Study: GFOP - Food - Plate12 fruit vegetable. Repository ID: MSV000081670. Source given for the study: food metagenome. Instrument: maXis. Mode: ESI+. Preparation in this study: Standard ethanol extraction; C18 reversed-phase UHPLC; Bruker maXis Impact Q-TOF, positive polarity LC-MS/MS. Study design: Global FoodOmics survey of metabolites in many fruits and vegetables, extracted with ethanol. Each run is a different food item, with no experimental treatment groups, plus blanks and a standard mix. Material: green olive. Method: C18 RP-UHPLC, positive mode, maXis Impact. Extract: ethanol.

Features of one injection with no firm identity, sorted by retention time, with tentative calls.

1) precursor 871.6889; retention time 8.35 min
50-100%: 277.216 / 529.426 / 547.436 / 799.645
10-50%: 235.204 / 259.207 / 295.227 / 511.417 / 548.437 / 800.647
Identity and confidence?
No annotation.

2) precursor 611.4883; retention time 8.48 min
50-100%: 277.216 [C18H29O2+]
10-50%: 121.101 [C9H13+] / 135.116 [C10H15+] / 139.112 [C9H15O+] / 149.134 / 259.205 [C18H27O+] / 263.237 [C18H31O+] / 278.219 / 295.228 [C18H31O3+] / 557.458 [C36H61O4+ loss of 3 H2O]
What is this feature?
Ion formula probably C36H67O7+. Confidence 0.70.

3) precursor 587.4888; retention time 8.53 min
50-100%: 279.232 [C18H31O2+]
10-50%: 109.101 [C8H13+] / 123.117 [C9H15+] / 135.117 [C10H15+] / 237.221 [C16H29O+] / 243.210 [C18H27+] / 261.220 [C18H29O+] / 280.236 / 297.241 [C18H33O3+]
0-10%: 533.461
Best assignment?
Likely formula C34H66O7 ([M+H]+, ion C34H67O7+). Confidence 0.79.

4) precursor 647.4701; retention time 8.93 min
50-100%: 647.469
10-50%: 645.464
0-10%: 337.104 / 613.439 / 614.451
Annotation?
Composition C33H68NaO10+; not identified further. This ion alone may not settle the call.

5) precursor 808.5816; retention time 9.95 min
50-100%: 184.073
10-50%: 146.981 [C2H5NaO4P+] / 808.586 [C44H84NNaO8P+ precursor]
0-10%: 185.075 / 603.538 / 604.540 / 625.514 / 626.527 / 749.505 [C41H75NaO8P+ loss of C3H9N] / 750.513
Annotation?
Ion formula probably C44H84NNaO8P+. This ion alone may not settle the call. Confidence 0.72.

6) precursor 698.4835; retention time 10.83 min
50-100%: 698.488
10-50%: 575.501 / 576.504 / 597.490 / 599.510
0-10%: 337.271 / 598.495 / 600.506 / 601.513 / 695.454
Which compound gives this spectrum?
Losses from the precursor: H3PO4 to 600.506.

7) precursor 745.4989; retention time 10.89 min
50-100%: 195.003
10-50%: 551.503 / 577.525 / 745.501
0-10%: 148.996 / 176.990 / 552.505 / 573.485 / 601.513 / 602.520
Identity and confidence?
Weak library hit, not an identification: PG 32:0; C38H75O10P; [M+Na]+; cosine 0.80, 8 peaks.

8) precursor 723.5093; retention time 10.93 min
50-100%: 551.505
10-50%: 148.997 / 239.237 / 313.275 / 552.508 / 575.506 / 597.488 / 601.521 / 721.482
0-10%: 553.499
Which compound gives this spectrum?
Tentative formulas, best first: C39H71N4O6S+, score 0.09.

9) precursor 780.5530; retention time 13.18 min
50-100%: 184.073
10-50%: 146.982 [C2H5NaO4P+] / 575.501 / 597.483 / 598.487 / 721.478 [C39H71NaO8P+ loss of C3H9N] / 780.553 [C42H80NNaO8P+ precursor]
0-10%: 576.512 / 599.503 / 722.479
What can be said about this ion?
Ion formula probably C42H80NNaO8P+. Likely class: Glycerophospholipids. Confidence 0.62.

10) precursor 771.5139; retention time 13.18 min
50-100%: 195.002 [C3H9NaO6P+]
10-50%: 184.074 [C9H12O4+•] / 577.523 / 578.530 / 599.507 / 631.566 / 632.575 / 771.512 [C40H77NaO10P+ precursor]
0-10%: 579.520 / 768.485
Best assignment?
Likely formula C40H77O10P ([M+Na]+, ion C40H77NaO10P+). This scan alone may not settle the call. Confidence 0.83.
